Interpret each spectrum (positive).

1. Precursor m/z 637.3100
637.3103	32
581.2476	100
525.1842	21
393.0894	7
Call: Formula candidates: C33H49O10S+ 0.56. Top candidate: [M+H]+ of C33H48O10S. Under C33H49O10S+: assigned ions: 581.2476 C29H41O10S+, 525.1842 C25H33O10S+, 393.0894 C15H21O10S+. Mass differences fit C4H8 to 581.2476. Observed at 2645 s.

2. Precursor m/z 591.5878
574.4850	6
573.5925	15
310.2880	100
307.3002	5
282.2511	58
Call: Tentative composition C38H75N2O2+. A better scan would help confirm this. Confidence 0.73. Observed at 2649 s.
Candidates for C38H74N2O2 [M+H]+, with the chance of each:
- N-[2-[[(Z)-octadec-9-enoyl]amino]ethyl]octadecanamide, CCCCCCCCC=CCCCCCCCC(=O)NCCNC(=O)CCCCCCCCCCCCCCCCC: 24%
- other: 76%

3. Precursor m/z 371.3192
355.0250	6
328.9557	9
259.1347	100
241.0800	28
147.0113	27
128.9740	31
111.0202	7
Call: Ion formula C22H43O4+; adduct and structure open. A better scan would help confirm this. Some main peaks are unassigned, so the spectrum may be mixed. Observed at 2653 s.

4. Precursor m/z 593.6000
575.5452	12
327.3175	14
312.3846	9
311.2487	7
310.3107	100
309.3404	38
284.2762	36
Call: Ion formula C38H77N2O2+; adduct and structure open. A better scan would help confirm this. Observed at 2659 s.

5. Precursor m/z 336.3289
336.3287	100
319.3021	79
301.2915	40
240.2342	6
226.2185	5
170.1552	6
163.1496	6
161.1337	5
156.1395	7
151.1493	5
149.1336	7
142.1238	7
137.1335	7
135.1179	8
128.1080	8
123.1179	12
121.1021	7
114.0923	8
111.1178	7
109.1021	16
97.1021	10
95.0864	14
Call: Ion formula C22H42NO+; adduct and structure open. Confidence 0.99. Observed at 2665 s.
Assigned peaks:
- 95.0864 C7H11+
- 97.1021 C7H13+
- 109.1021 C8H13+
- 111.1178 C8H15+
- 114.0923 C6H12NO+
- 121.1021 C9H13+
- 123.1179 C9H15+
- 128.1080 C7H14NO+
- 135.1179 C10H15+
- 137.1335 C10H17+
- 142.1238 C8H16NO+
- 149.1336 C11H17+
- 151.1493 C11H19+
- 156.1395 C9H18NO+
- 161.1337 C12H17+
- 163.1496 C12H19+
- 170.1552 C10H20NO+
- 226.2185 C14H28NO+
- 240.2342 C15H30NO+
- 301.2915 C22H37+
- 319.3021 C22H39O+
- 336.3287 C22H42NO+ (precursor)

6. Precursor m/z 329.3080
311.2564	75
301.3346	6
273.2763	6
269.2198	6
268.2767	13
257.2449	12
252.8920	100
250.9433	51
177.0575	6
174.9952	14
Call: Tentative composition C20H41O3+. Some main peaks are unassigned, so the spectrum may be mixed. Observed at 2669 s.

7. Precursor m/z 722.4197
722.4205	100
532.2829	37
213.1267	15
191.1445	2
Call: Ion C42H57N3NaO6+, likely [M+Na]+ of C42H57N3O6; structure open. Likely class: Benzene and substituted derivatives. Confidence 0.89. Observed at 2674 s.
Candidates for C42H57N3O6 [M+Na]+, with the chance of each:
- Antioxidant TH-1790, Cc1cc(C(C)(C)C)c(O)c(C)c1Cn1c(=O)n(Cc2c(C)cc(C(C)(C)C)c(O)c2C)c(=O)n(Cc2c(C)cc(C(C)(C)C)c(O)c2C)c1=O: 30%
- CCc1cc(Cn2c(=O)n(Cc3cc(CC)c(O)c(C(C)(C)C)c3)c(=O)n(Cc3cc(CC)c(O)c(C(C)(C)C)c3)c2=O)cc(C(C)(C)C)c1O: 4%
- CC(C)c1cc(Cn2c(=O)n(Cc3cc(C(C)C)c(O)c(C(C)C)c3)c(=O)n(Cc3cc(C(C)C)c(O)c(C(C)C)c3)c2=O)cc(C(C)C)c1O: 4%
- other: 62%
Assigned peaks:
- 191.1445 C13H19O+
- 213.1267 C13H18NaO+
- 722.4205 C42H57N3NaO6+ (precursor)

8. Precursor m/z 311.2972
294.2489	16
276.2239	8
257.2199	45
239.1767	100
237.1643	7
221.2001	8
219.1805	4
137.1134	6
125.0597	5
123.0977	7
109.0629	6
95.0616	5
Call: Ion formula C20H39O2+; adduct and structure open. A better scan would help confirm this. Some main peaks are unassigned, so the spectrum may be mixed. Observed at 2675 s.

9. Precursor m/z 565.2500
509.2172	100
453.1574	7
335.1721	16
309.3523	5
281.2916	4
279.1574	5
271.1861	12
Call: No confident match or formula. Observed at 2677 s.

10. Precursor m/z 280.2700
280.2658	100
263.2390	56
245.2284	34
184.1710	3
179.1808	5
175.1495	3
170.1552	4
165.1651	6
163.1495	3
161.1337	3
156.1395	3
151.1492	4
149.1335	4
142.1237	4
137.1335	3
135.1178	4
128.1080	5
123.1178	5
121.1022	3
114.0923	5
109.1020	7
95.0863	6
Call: No annotation. Observed at 2679 s.

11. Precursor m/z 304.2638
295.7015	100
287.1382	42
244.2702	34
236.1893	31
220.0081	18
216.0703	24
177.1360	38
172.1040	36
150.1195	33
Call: Ion formula C18H35NNaO+; adduct and structure open. This ion alone may not settle the call. Observed at 2690 s.

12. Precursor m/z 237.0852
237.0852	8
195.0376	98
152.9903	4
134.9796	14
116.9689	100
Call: Likely calcium adduct ion: CaC8H21O3S+. Confidence 0.93. Observed at 2697 s.

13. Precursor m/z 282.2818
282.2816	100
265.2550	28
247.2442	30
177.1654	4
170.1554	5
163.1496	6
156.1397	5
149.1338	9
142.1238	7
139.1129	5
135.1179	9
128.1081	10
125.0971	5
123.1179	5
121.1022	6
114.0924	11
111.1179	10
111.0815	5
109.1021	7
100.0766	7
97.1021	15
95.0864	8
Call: Tentatively the lipid FA 18:1 amide (C18H35NO, [M+H]+). Confidence 0.53. Observed at 2702 s.
Assigned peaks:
- 95.0864 C7H11+
- 97.1021 C7H13+
- 100.0766 C5H10NO+
- 109.1021 C8H13+
- 111.0815 C7H11O+
- 111.1179 C8H15+
- 114.0924 C6H12NO+
- 121.1022 C9H13+
- 123.1179 C9H15+
- 125.0971 C8H13O+
- 128.1081 C7H14NO+
- 135.1179 C10H15+
- 139.1129 C9H15O+
- 142.1238 C8H16NO+
- 149.1338 C11H17+
- 156.1397 C9H18NO+
- 170.1554 C10H20NO+
- 247.2442 C18H31+
- 265.2550 C18H33O+
- 282.2816 C18H36NO+ (precursor)

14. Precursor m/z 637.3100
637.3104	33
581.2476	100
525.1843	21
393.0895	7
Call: Formula candidates: C29H49O15+ 0.16; C33H49O10S+ 0.15. Mass differences fit C4H8 to 581.2476. Observed at 2709 s.

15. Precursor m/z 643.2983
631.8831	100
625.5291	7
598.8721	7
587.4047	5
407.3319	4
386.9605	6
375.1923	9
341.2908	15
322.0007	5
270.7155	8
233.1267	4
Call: Ion formula C33H50NaO7P2+; adduct and structure open. This ion alone may not settle the call. Observed at 2712 s.

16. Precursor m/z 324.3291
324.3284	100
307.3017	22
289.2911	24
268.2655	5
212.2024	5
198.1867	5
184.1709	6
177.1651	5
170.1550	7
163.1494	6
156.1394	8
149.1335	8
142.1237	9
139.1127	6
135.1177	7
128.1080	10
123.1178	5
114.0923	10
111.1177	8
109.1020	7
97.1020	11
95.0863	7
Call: Ion C21H42NO+, likely [M+H]+ of C21H41NO; structure open. Likely class: Fatty Acyls. Confidence 0.94. Observed at 2727 s.
Assigned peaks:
- 95.0863 C7H11+
- 97.1020 C7H13+
- 109.1020 C8H13+
- 111.1177 C8H15+
- 114.0923 C6H12NO+
- 123.1178 C9H15+
- 128.1080 C7H14NO+
- 135.1177 C10H15+
- 139.1127 C9H15O+
- 142.1237 C8H16NO+
- 149.1335 C11H17+
- 156.1394 C9H18NO+
- 163.1494 C12H19+
- 170.1550 C10H20NO+
- 177.1651 C13H21+
- 184.1709 C11H22NO+
- 198.1867 C12H24NO+
- 212.2024 C13H26NO+
- 268.2655 C17H34NO+
- 289.2911 C21H37+
- 307.3017 C21H39O+
- 324.3284 C21H42NO+ (precursor)

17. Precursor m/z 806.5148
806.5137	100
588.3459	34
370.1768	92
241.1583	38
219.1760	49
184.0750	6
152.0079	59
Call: [M+Na]+ of C48H69N3O6; a weak lead is CC(C)Cc1cc(Cn2c(=O)n(Cc3cc(CC(C)C)c(O)c(C(C)(C)C)c3)c(=O)n(Cc3cc(CC(C)C)c(O)c(C(C)(C)C)c3)c2=O)cc(C(C)(C)C)c1O or something close to it. Likely class: Benzene and substituted derivatives. Confidence 0.51. Observed at 2728 s.
Candidates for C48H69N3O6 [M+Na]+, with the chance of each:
- Irganox 3114, CC(C)(C)c1cc(Cn2c(=O)n(Cc3cc(C(C)(C)C)c(O)c(C(C)(C)C)c3)c(=O)n(Cc3cc(C(C)(C)C)c(O)c(C(C)(C)C)c3)c2=O)cc(C(C)(C)C)c1O: 30%
- CC(C)Cc1cc(Cn2c(=O)n(Cc3cc(CC(C)C)c(O)c(C(C)(C)C)c3)c(=O)n(Cc3cc(CC(C)C)c(O)c(C(C)(C)C)c3)c2=O)cc(C(C)(C)C)c1O: 3%
- other: 67%
Assigned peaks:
- 152.0079 C3H3N3NaO3+
- 184.0750 C10H11NNaO+
- 219.1760 C15H23O+
- 241.1583 C15H22NaO+
- 370.1768 C18H25N3NaO4+
- 806.5137 C48H69N3NaO6+ (precursor)

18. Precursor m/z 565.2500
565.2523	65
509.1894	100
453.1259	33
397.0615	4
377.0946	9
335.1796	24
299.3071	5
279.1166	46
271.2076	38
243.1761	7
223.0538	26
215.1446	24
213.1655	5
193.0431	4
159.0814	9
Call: Tentative composition C29H43O7P2+. Confidence 0.58. Observed at 2742 s.
Assigned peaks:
- 159.0814 C11H11O+
- 213.1655 C16H21+
- 215.1446 C15H19O+
- 223.0538 C11H12O3P+
- 243.1761 C17H23O+
- 271.2076 C19H27O+
- 279.1166 C15H20O3P+
- 335.1796 C19H28O3P+
- 377.0946 C15H23O7P2+
- 453.1259 C21H27O7P2+
- 509.1894 C25H35O7P2+
- 565.2523 C29H43O7P2+ (precursor)

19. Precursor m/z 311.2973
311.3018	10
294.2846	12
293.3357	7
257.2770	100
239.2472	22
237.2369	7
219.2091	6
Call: Ion formula C20H39O2+; adduct and structure open. A better scan would help confirm this. Some main peaks are unassigned, so the spectrum may be mixed. Observed at 2743 s.

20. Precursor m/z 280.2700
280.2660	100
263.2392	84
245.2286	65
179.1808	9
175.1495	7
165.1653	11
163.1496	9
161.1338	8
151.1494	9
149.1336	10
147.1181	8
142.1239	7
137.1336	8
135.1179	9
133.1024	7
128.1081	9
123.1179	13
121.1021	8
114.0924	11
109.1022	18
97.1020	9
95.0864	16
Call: Unknown. Observed at 2743 s.

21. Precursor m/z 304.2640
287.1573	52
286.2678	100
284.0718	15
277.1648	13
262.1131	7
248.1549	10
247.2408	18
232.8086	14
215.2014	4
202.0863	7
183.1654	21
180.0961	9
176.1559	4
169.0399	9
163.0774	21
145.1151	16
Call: Ion formula C18H35NNaO+; adduct and structure open. This ion alone may not settle the call. Observed at 2748 s.

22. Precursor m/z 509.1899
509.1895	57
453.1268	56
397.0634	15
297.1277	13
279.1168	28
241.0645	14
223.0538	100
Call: Reads as metal adduct ion. Confidence 0.66. Observed at 2751 s.

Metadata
Source: Mus musculus
Acquired on: LTQ Orbitrap Velos
Preparation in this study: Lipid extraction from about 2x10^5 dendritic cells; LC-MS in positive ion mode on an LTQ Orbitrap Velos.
Material: dendritic cells
Method: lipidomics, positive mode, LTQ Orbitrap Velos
Time: 24 h
Treatment: West Nile virus wild type (WNV-NY)
Title: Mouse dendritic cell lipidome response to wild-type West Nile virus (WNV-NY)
Tags: omics, proteomics, West Nile virus
